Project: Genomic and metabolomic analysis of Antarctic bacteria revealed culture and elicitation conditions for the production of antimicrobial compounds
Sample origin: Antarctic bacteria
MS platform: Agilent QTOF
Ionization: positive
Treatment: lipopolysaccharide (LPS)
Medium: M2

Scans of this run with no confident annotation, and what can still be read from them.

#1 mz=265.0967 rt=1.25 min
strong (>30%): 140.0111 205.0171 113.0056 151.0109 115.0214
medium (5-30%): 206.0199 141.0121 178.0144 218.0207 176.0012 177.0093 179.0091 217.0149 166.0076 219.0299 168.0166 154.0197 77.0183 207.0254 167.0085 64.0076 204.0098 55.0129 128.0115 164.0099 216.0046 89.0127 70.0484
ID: Ion formula C16H13N2O2+; adduct and structure open. A better scan would help confirm this. Some main peaks are unassigned, so the spectrum may be mixed.

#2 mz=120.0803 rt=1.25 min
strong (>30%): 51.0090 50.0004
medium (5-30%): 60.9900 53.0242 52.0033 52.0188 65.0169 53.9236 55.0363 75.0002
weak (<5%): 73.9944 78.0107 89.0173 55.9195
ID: Ion formula C8H10N+; adduct and structure open. A better scan would help confirm this. Confidence 0.98.
Fragment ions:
- 52.0188 C3H2N+

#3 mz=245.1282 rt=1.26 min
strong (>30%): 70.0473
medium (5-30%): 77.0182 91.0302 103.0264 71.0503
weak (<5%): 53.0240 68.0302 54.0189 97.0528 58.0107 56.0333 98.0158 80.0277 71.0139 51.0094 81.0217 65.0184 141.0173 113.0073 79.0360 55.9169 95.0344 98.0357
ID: Tentative composition C14H17N2O2+. A better scan would help confirm this. Some main peaks are unassigned, so the spectrum may be mixed.

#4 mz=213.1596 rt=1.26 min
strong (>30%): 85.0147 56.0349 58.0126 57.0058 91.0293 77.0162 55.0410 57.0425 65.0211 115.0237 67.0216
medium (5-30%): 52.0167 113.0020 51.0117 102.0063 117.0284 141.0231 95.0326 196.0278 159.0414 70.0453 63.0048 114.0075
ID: Tentative composition C11H21N2O2+. A better scan would help confirm this. Some main peaks are unassigned, so the spectrum may be mixed.

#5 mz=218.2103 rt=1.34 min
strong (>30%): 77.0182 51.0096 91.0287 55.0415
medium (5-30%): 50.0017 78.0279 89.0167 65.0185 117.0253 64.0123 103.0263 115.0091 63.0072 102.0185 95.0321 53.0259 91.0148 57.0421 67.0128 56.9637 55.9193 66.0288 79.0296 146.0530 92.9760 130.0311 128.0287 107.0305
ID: Tentative composition C12H28NO2+. A better scan would help confirm this. Some main peaks are unassigned, so the spectrum may be mixed.

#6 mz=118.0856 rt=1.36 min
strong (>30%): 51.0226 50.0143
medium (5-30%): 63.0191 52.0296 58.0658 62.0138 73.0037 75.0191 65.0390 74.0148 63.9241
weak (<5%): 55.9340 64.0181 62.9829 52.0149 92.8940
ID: Tentative composition C5H12NO2+. Likely class: Carboxylic acids and derivatives. Confidence 0.67.
Fragment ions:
- 65.0390 C5H5+
- 58.0658 C3H8N+
- 51.0226 C4H3+

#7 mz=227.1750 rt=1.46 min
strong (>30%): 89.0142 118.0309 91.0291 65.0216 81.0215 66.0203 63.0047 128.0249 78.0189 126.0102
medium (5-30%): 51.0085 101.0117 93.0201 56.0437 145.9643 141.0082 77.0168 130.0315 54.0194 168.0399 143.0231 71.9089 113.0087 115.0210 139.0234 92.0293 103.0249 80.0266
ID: Tentative composition C12H23N2O2+. A better scan would help confirm this. Some main peaks are unassigned, so the spectrum may be mixed.

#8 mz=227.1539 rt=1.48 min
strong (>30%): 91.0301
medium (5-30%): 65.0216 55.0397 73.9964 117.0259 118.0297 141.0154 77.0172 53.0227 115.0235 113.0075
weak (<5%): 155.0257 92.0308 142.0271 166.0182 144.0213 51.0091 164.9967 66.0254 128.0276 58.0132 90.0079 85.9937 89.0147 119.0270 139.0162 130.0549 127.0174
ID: Likely formula C15H18N2 ([M+H]+, ion C15H19N2+). A better scan would help confirm this. Confidence 0.81.
Fragment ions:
- 91.0301 C5H3N2+

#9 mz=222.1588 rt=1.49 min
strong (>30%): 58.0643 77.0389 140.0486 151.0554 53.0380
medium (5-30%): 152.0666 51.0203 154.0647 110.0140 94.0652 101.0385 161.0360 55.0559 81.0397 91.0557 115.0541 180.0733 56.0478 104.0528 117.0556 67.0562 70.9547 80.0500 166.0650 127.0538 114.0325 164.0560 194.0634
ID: Tentative composition C12H20N3O+. This ion alone may not settle the call.

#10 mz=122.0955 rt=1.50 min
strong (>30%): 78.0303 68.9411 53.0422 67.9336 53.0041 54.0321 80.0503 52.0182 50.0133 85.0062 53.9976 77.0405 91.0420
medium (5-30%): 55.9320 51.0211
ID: Likely formula C8H11N ([M+H]+, ion C8H12N+). Some main peaks are unassigned, so the spectrum may be mixed.

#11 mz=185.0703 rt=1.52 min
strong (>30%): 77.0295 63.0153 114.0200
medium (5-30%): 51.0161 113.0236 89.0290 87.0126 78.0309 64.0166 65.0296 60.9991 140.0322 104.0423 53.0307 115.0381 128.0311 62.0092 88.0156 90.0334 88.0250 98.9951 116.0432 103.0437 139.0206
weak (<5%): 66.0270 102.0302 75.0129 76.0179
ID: Ion formula C11H9N2O+; adduct and structure open. A better scan would help confirm this. Some main peaks are unassigned, so the spectrum may be mixed.

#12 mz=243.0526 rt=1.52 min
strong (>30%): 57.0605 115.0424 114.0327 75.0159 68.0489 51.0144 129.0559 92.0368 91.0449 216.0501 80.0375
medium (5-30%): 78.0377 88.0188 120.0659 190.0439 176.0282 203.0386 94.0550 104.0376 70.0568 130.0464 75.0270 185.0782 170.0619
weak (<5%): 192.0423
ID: Ion formula C14H8N2NaO+; adduct and structure open. This ion alone may not settle the call. Some main peaks are unassigned, so the spectrum may be mixed.

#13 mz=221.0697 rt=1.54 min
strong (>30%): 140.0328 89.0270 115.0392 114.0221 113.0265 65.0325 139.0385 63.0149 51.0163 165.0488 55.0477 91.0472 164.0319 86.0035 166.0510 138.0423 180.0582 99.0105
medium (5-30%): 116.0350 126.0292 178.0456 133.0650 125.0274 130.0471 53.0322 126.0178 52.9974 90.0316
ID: Ion formula C14H9N2O+; adduct and structure open. A better scan would help confirm this. Some main peaks are unassigned, so the spectrum may be mixed.

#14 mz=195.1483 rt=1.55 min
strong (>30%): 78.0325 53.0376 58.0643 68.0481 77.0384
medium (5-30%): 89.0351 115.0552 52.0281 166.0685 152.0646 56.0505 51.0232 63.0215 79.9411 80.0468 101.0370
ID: Tentative composition C11H19N2O+. A better scan would help confirm this. Confidence 0.89.
Fragment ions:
- 101.0370 C8H5+
- 78.0325 C5H4N+
- 77.0384 C6H5+
- 68.0481 C4H6N+
- 63.0215 C5H3+
- 58.0643 C3H8N+
- 56.0505 C3H6N+
- 53.0376 C4H5+
- 51.0232 C4H3+

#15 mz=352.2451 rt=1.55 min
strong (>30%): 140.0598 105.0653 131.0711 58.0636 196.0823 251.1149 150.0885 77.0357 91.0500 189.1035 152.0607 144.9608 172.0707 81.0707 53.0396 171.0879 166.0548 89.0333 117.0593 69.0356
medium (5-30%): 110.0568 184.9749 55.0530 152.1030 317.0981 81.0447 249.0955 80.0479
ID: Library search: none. Formula: undetermined. Low-mass fragments fit 81.0707 C6H9+, 81.0447 C4H5N2+, 58.0636 C3H8N+, 55.0530 C4H7+, 53.0396 C4H5+.

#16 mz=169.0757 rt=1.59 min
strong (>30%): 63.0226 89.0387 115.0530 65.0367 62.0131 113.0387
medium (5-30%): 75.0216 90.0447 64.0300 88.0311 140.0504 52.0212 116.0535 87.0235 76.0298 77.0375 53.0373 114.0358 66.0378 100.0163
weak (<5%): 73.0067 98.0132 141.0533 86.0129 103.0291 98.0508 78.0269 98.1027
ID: Tentatively Norharman, c1ccc2c(c1)[nH]c1cnccc12 (C11H8N2, [M+H]+). Confidence 0.52.
Fragment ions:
- 140.0504 C10H6N+
- 115.0530 C9H7+
- 113.0387 C9H5+
- 89.0387 C7H5+
- 77.0375 C6H5+
- 63.0226 C5H3+
- 53.0373 C4H5+
Structure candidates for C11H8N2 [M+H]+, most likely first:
- Norharman, c1ccc2c(c1)[nH]c1cnccc12 (0.52)
- C1=Cc2c[nH]c3cccc(c23)C=N1 (0.04)
- something else (0.44)

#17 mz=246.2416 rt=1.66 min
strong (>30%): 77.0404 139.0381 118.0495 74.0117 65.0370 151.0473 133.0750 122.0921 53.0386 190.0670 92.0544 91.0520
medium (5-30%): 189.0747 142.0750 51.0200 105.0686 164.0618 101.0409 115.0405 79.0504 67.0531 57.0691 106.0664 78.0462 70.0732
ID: Tentative composition C14H32NO2+. A better scan would help confirm this. Some main peaks are unassigned, so the spectrum may be mixed.

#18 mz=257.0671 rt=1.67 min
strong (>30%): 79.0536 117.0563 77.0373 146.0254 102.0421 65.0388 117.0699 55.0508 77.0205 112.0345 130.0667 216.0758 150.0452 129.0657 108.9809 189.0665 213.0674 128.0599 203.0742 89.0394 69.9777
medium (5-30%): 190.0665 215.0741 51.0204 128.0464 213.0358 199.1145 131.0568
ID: Ion formula C15H10N2NaO+; adduct and structure open. This ion alone may not settle the call.

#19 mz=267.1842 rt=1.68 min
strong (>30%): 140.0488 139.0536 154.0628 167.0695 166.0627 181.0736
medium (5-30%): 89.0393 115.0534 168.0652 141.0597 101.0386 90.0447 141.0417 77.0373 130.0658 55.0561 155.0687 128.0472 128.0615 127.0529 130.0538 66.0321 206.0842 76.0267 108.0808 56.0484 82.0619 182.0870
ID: Probably not a sample metabolite as such: calcium adduct ion, CaC14H29NO+. Confidence 0.55.
